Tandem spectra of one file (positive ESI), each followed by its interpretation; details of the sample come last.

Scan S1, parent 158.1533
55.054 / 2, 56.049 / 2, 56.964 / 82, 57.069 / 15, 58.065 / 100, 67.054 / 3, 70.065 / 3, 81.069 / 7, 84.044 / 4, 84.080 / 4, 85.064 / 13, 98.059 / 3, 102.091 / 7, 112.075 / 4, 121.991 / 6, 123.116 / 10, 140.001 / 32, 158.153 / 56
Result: [M+H]+ of C9H19NO; best candidate, uncertain: 2,2,6,6-Tetramethyl-4-piperidinol, CC1(C)CC(O)CC(C)(C)N1. tR 2.5 min.
Structure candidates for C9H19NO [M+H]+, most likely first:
- 2,2,6,6-Tetramethyl-4-piperidinol, CC1(C)CC(O)CC(C)(C)N1, p=0.56
- 6-ethyl-2,2-dimethylpiperidin-4-ol, CCC1CC(O)CC(C)(C)N1, p=0.05
- something else, p=0.39
Assigned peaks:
- 57.069 C4H9+
- 58.065 C3H8N+
- 81.069 C6H9+ (C3H11NO lost)
- 84.080 C5H10N+ (C4H10O lost)
- 85.064 C5H9O+ (C4H11N lost)
- 102.091 C5H12NO+ (C4H8 lost)
- 123.116 C9H15+ (H2O + NH3 lost)
- 158.153 C9H20NO+ precursor

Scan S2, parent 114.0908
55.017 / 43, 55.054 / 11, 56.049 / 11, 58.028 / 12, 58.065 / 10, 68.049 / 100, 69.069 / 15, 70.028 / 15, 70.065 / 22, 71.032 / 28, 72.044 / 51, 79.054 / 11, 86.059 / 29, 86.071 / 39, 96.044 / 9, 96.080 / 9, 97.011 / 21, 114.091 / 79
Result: C6H12NO+; most likely C6H11NO as [M+H]+. No structure assigned. tR 2.5 min.
Structure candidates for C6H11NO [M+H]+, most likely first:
- Caprolactam, OC1=NCCCCC1, p=0.16
- 2-imino-4-methylpentanal, CC(C)CC(=N)C=O, p=0.05
- 2-iminohexanal, CCCCC(=N)C=O, p=0.05
- something else, p=0.74
Assigned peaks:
- 55.017 C3H3O+ (C3H9N lost)
- 55.054 C4H7+ (C2H5NO lost)
- 56.049 C3H6N+ (C3H6O lost)
- 58.028 C2H4NO+ (C4H8 lost)
- 58.065 C3H8N+ (C3H4O lost)
- 68.049 C4H6N+ (C2H6O lost)
- 69.069 C5H9+ (CH3NO lost)
- 70.028 C3H4NO+ (C3H8 lost)
- 70.065 C4H8N+ (C2H4O lost)
- 72.044 C3H6NO+ (C3H6 lost)
- 79.054 C6H7+ (H2O + NH3 lost)
- 86.059 C4H8NO+ (C2H4 lost)
- 96.080 C6H10N+ (H2O lost)
- 114.091 C6H12NO+ precursor

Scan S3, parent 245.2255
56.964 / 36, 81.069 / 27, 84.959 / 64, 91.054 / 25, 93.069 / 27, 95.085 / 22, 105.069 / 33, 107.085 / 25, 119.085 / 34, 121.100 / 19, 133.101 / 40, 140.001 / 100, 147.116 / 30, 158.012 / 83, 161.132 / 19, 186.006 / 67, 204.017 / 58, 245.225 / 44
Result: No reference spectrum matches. No formula scored well. Small ions: 161.132 C12H17+, 147.116 C11H15+, 133.101 C10H13+, 121.100 C9H13+, 119.085 C9H11+, 107.085 C8H11+, 105.069 C8H9+, 95.085 C7H11+, 93.069 C7H9+, 91.054 C7H7+, 81.069 C6H9+. tR 2.5 min.

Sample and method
Organism or sample type: Homo sapiens
Instrument: Orbitrap Fusion Lumos
Material: plasma (NIST RM 8231 suite)
Method: C18 HSS T3, positive mode
Group: suite 3 material C
Extract: cold ethanol protein precipitation
Dataset: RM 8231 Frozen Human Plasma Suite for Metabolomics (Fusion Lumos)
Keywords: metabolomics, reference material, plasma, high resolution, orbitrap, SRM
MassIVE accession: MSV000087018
